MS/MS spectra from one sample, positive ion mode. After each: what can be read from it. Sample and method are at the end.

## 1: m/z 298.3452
strong (>30%): 298.3459 [precursor]
medium (5-30%): 158.1912 [C10H24N+] 186.2225 [C12H28N+]
weak (<5%): 105.0436 156.1747 [C10H22N+] 157.1788 159.1953 184.2021 187.2247 188.1111 240.1272
Assignment: Best ion formula, uncertain: C20H44N+. This scan alone may not settle the call. Elutes at 377 s.

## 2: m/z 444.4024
strong (>30%): 382.3662 [C24H48NO2+] 444.4030 [precursor]
medium (5-30%): 132.1028 [C6H14NO2+] 146.1210 338.3425 [C22H44NO+] 339.3409 383.3675
weak (<5%): 320.3307 384.3773 426.3882
Assignment: [M+H]+ of C26H53NO4; a weak lead is CCCCCCCCC=CCCCCCCCCN(CCOCCO)CCOCCO or something close to it. Elutes at 377 s.
Structure candidates for C26H53NO4 [M+H]+, most likely first: CCCCCCCCC=CCCCCCCCCN(CCOCCO)CCOCCO 65%; CCCCCCCCC=CCCCCCCCCN(C(C)OCCO)C(C)OCCO 5%; none of these 30%

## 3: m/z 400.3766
strong (>30%): 283.2616 [C18H35O2+] 338.3403 [C22H44NO+] 400.3760 [precursor]
medium (5-30%): 102.0948 284.2659 339.3423 382.3699 [C24H48NO2+]
Assignment: Best ion formula, uncertain: C24H50NO3+. Elutes at 378 s.
Structure candidates for C24H49NO3 [M+H]+, most likely first: CCCCCCCCC=CCCCCCCCCN(CCO)CCOCCO 42%; none of these 58%

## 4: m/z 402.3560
strong (>30%): 283.2622 [C18H35O2+]
medium (5-30%): 284.2660 338.3408 [C22H44NO+] 400.3770
Assignment: [M]+ of C23H48NO4; a weak lead is 2-hexadecanoyloxyethyl-bis(2-hydroxyethyl)-methylazanium, CCCCCCCCCCCCCCCC(=O)OCC[N+](C)(CCO)CCO or something close to it. This scan alone may not settle the call. Elutes at 381 s.
Structure candidates, most likely first: 2-hexadecanoyloxyethyl-bis(2-hydroxyethyl)-methylazanium, CCCCCCCCCCCCCCCC(=O)OCC[N+](C)(CCO)CCO as [M]+ 64%; 2-[2-[2-(methylamino)ethoxy]ethoxy]ethyl hexadecanoate, CCCCCCCCCCCCCCCC(=O)OCCOCCOCCNC as [M+H]+ 5%; none of these 31%

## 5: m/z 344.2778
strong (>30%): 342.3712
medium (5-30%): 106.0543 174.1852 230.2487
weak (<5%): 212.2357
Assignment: Best ion formula, uncertain: C19H38NO4+. Much of the strong signal is not assigned to this ion. Elutes at 396 s.

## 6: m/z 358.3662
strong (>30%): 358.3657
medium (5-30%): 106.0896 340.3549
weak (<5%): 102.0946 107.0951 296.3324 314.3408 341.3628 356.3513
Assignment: Ion formula C22H48NO2+; adduct and structure open. This scan alone may not settle the call. Elutes at 398 s.

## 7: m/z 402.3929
strong (>30%): 340.3558 [C22H46NO+] 402.3934 [precursor]
medium (5-30%): 102.0938 341.3578 384.3846 [C24H50NO2+]
Assignment: [M+H]+ of C24H51NO3; a weak lead is 2-[2-(2-hydroxyethoxy)ethyl-octadecylamino]ethanol, CCCCCCCCCCCCCCCCCCN(CCO)CCOCCO or something close to it. Elutes at 402 s.
Structure candidates for C24H51NO3 [M+H]+, most likely first: 2-[2-(2-hydroxyethoxy)ethyl-octadecylamino]ethanol, CCCCCCCCCCCCCCCCCCN(CCO)CCOCCO 70%; none of these 30%

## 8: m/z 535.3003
strong (>30%): 176.9929 [C3H7NaO5P+] 195.0027 [C3H9NaO6P+] 341.3029 [C21H41O3+] 535.3013 [precursor]
medium (5-30%): 269.0397 342.3078 443.2495 461.2617 [C21H43NaO7P+]
weak (<5%): 109.1063 120.9694 [C2H2O4P+]
Assignment: Likely the lipid LPG 18:0 (C24H49O9P, [M+Na]+). Elutes at 404 s.

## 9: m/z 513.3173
strong (>30%): 341.3036 [C21H41O3+]
medium (5-30%): 98.9880 155.0133 173.0228 342.3067
weak (<5%): 95.0924
Assignment: Likely the lipid LPG 18:0 (C24H49O9P, [M+H]+). Elutes at 405 s.

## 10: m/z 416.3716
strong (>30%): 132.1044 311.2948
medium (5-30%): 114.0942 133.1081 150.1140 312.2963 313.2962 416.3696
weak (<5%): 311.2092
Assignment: Ion formula C24H50NO4+; adduct and structure open. This scan alone may not settle the call. Elutes at 411 s.

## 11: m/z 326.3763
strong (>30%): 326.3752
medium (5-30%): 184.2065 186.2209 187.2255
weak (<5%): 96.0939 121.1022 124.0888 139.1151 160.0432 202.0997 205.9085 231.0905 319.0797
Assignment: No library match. Formula candidates: C22H48N+, score 0.54. Under C22H48N+: main product ions: 186.2209 C12H28N+, 184.2065 C12H26N+. Elutes at 411 s.

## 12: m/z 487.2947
strong (>30%): 263.0460 [C13H12O4P+] 319.1078 [C17H20O4P+] 375.1707 [C21H28O4P+]
medium (5-30%): 264.0488 320.1108 376.1754 431.2352 [C25H36O4P+]
Assignment: Tentatively CC(C)(C)c1cc2c(c(C(C)(C)C)c1)OP(=O)(O)Oc1c(cc(C(C)(C)C)cc1C(C)(C)C)C2 (C29H43O4P, [M+H]+). Class: Organic phosphoric acids and derivatives. Elutes at 413 s.
Structure candidates for C29H43O4P [M+H]+, most likely first: CC(C)(C)c1cc2c(c(C(C)(C)C)c1)OP(=O)(O)Oc1c(cc(C(C)(C)C)cc1C(C)(C)C)C2 53%; CC(C)(C)c1ccc2c(C(C)(C)C)c1Cc1c(C(C)(C)C)ccc(c1C(C)(C)C)OP(=O)(O)O2 4%; COP1(=O)Oc2c(cc(C(C)(C)C)cc2C(C)(C)C)-c2cc(C(C)(C)C)cc(C(C)(C)C)c2O1 4%; CC(C)(C)c1cc2c(c(C(C)(C)C)c1)Cc1c(cc(C(C)(C)C)cc1C(C)(C)C)OP(=O)(O)O2 4%; none of these 35%

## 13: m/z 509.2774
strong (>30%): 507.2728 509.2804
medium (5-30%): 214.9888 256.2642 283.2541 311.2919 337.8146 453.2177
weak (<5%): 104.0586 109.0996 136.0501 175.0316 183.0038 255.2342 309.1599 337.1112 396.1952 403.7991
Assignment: Best ion formula, uncertain: C29H43NaO4P+. This ion alone may not settle the call. Elutes at 416 s.

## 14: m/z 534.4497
strong (>30%): 219.1747 [C15H23O+] 256.2633 [C16H34NO+] 534.4528 [precursor]
medium (5-30%): 220.1776 257.2655 274.2734 [C16H36NO2+] 311.2944 [C20H39O2+]
Assignment: Best ion formula, uncertain: C33H60NO4+. Elutes at 418 s.
Structure candidates for C33H59NO4 [M+H]+, most likely first: CCCCCCCCCCCCN(CCO)CCOC(=O)CCc1cc(C(C)(C)C)c(O)c(C(C)(C)C)c1 (in silico) 13%; none of these 87%

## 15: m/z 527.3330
strong (>30%): 355.3200 [C22H43O3+]
medium (5-30%): 98.9886 155.0112 [C3H8O5P+] 173.0222 [C3H10O6P+] 356.3204
weak (<5%): 95.0916 201.1193 281.2922
Assignment: Likely the lipid LPG 19:0 (C25H51O9P, [M+H]+). Elutes at 427 s.

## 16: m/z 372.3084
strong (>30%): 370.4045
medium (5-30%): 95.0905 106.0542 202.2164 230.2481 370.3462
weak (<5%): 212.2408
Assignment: Best ion formula, uncertain: C21H42NO4+. Much of the strong signal is not assigned to this ion. Elutes at 428 s.

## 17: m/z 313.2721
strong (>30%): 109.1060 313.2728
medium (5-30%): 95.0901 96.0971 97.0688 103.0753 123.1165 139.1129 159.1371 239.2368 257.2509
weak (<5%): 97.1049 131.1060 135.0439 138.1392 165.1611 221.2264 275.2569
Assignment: Ion formula C19H37O3+; adduct and structure open. This scan alone may not settle the call. Elutes at 437 s.

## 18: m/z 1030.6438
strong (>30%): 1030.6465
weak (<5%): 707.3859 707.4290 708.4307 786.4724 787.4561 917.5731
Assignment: C51H89N7NaO13+; most likely C51H89N7O13 as [M+Na]+. No structure assigned. This scan alone may not settle the call. Elutes at 442 s.
Structure candidates for C51H89N7O13 [M+Na]+, most likely first: CCC(C)C1NC(=O)C(CC(C)C)NC(=O)C(CC(=O)O)NC(=O)C(C(C)C)NC(=O)C(CC(C)C)NC(=O)C(CC(C)C)NC(=O)C(CCC(=O)O)NC(=O)CC(CCCCCCCC(C)C)OC1=O 11%; Surfactin A, CC(C)CCCCCCCC1CC(=O)NC(CCC(=O)O)C(=O)NC(CC(C)C)C(=O)NC(CC(C)C)C(=O)NC(C(C)C)C(=O)NC(CC(=O)O)C(=O)NC(CC(C)C)C(=O)NC(CC(C)C)C(=O)O1 9%; CCC(C)CCCCCCC1CC(=O)NC(CCC(=O)O)C(=O)NC(CC(C)C)C(=O)NC(CC(C)C)C(=O)NC(C(C)C)C(=O)NC(CC(=O)O)C(=O)NC(CC(C)C)C(=O)NC(CC(C)C)C(=O)O1 6%; CCC(C)CCCCCCC1CC(=O)NC(CCC(=O)O)C(=O)NC(CC(C)C)C(=O)NC(CC(C)C)C(=O)NC(C(C)C)C(=O)NC(CC(=O)O)C(=O)NC(CC(C)C)C(=O)NC(C(C)CC)C(=O)O1 5%; none of these 69%

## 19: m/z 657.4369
strong (>30%): 267.1222 [C14H19O5+] 323.1842 [C18H27O5+]
medium (5-30%): 149.0626 163.1136 [C11H15O+] 219.1736 [C15H23O+] 259.1671 268.1266 324.1885 415.1731 [C23H27O7+] 433.1808 471.2367 [C27H35O7+] 527.3005 [C31H43O7+]
weak (<5%): 107.0532
Assignment: Tentatively CC(C)(C)c1cc(CCC(=O)OCC(CO)(CO)COC(=O)CCc2cc(C(C)(C)C)c(O)c(C(C)(C)C)c2)cc(C(C)(C)C)c1O (C39H60O8, [M+H]+). Class: Benzene and substituted derivatives. Elutes at 448 s.
Structure candidates for C39H60O8 [M+H]+, most likely first: CC(C)(C)c1cc(CCC(=O)OCC(CO)(CO)COC(=O)CCc2cc(C(C)(C)C)c(O)c(C(C)(C)C)c2)cc(C(C)(C)C)c1O 65%; CC(C)(C)c1cc(CCC(=O)OCC(C)(COC(=O)CCc2cc(C(C)(C)C)c(O)c(C(C)(C)C)c2)C(O)O)cc(C(C)(C)C)c1O 7%; none of these 28%

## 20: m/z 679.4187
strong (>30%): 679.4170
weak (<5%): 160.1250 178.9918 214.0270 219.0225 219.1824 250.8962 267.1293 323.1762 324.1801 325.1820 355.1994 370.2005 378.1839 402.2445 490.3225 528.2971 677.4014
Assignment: Ion formula C39H60NaO8+; adduct and structure open. This ion alone may not settle the call. Elutes at 448 s.

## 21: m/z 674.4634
strong (>30%): 267.1219 [C14H19O5+] 323.1864 [C18H27O5+]
medium (5-30%): 135.1212 163.1120 [C11H15O+] 181.0884 220.1753 268.1236 324.1999 [C14H30NO7+] 327.1545 370.3365 415.1792 471.2385 472.2390 489.2652 490.2552 525.0870 527.3032 545.3224
Assignment: Likely CC(C)(C)c1cc(CCC(=O)OCC(CO)(CO)COC(=O)CCc2cc(C(C)(C)C)c(O)c(C(C)(C)C)c2)cc(C(C)(C)C)c1O (C39H60O8, [M+NH4]+). This scan alone may not settle the call. Elutes at 448 s.
Structure candidates for C39H60O8 [M+NH4]+, most likely first: CC(C)(C)c1cc(CCC(=O)OCC(CO)(CO)COC(=O)CCc2cc(C(C)(C)C)c(O)c(C(C)(C)C)c2)cc(C(C)(C)C)c1O 72%; none of these 28%

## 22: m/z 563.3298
strong (>30%): 176.9925 [C3H7NaO5P+] 195.0020 [C3H9NaO6P+] 284.2924 369.3302 563.3311 [precursor]
medium (5-30%): 178.0111 215.2081 219.1752 [C15H23O+] 231.1106 [C9H21NaO3P+] 282.2822 285.2930 311.2939 [C20H39O2+] 340.3202 370.3380 431.3567 471.2776 472.2834 489.3059
Assignment: C26H53NaO9P+; most likely C26H53O9P as [M+Na]+. No structure assigned. Elutes at 452 s.

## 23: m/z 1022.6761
strong (>30%): 227.1753 [C12H23N2O2+] 338.2301 441.2694 451.3156 469.3250 582.4124 685.4483 686.4527 1022.6785 [precursor]
medium (5-30%): 199.1824 [C11H23N2O+] 229.1186 328.1882 342.2014 356.2437 360.2108 564.4052 681.4834 697.4403
Assignment: [M+H]+ of C52H91N7O13; a weak lead is CC(C)CCCCCCCCCC1CC(=O)NC(CC(=O)O)C(=O)NC(CC(C)C)C(=O)NC(CC(C)C)C(=O)NC(C(C)C)C(=O)NC(C(C)C)C(=O)NC(CCC(=O)O)C(=O)NC(CC(C)C)C(=O)O1 or something close to it. Elutes at 454 s.

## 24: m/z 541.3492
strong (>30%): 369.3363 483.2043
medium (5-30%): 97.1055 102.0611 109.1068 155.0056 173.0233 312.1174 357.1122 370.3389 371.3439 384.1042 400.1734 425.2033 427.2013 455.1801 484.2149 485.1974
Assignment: A weak lead: LPG 20:0, C26H53O9P, [M+H]+. Much of the strong signal is not assigned to this ion. Elutes at 455 s.

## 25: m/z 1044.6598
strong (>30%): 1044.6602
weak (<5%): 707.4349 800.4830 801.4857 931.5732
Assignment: [M+Na]+ of C52H91N7O13; probably Surfactin B, CC(C)CCCCCCCCC1CC(=O)NC(CCC(=O)O)C(=O)NC(CC(C)C)C(=O)NC(CC(C)C)C(=O)NC(C(C)C)C(=O)NC(CC(=O)O)C(=O)NC(CC(C)C)C(=O)NC(CC(C)C)C(=O)O1 or a near isomer. This scan alone may not settle the call. Elutes at 457 s.
Structure candidates for C52H91N7O13 [M+Na]+, most likely first: Surfactin B, CC(C)CCCCCCCCC1CC(=O)NC(CCC(=O)O)C(=O)NC(CC(C)C)C(=O)NC(CC(C)C)C(=O)NC(C(C)C)C(=O)NC(CC(=O)O)C(=O)NC(CC(C)C)C(=O)NC(CC(C)C)C(=O)O1 27%; Surfactin, CCCCCCCCCCCC1CC(=O)NC(CCC(=O)O)C(=O)NC(CC(C)C)C(=O)NC(CC(C)C)C(=O)NC(C(C)C)C(=O)NC(CC(=O)O)C(=O)NC(CC(C)C)C(=O)NC(CC(C)C)C(=O)O1 11%; CCC(C)C1NC(=O)C(CC(C)C)NC(=O)C(CC(=O)O)NC(=O)C(C(C)C)NC(=O)C(CC(C)C)NC(=O)C(CC(C)C)NC(=O)C(CCC(=O)O)NC(=O)CC(CCCCCCCCC(C)C)OC1=O 9%; CCC(C)CCCCCCCC1CC(=O)NC(CCC(=O)O)C(=O)NC(CC(C)C)C(=O)NC(CC(C)C)C(=O)NC(C(C)C)C(=O)NC(CC(=O)O)C(=O)NC(CC(C)C)C(=O)NC(CC(C)C)C(=O)O1 5%; none of these 48%

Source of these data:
Source: Bacillus subtilis
MS platform: maXis
Run details: genotype: morphotype ML; strain: EA-CB0015
Project: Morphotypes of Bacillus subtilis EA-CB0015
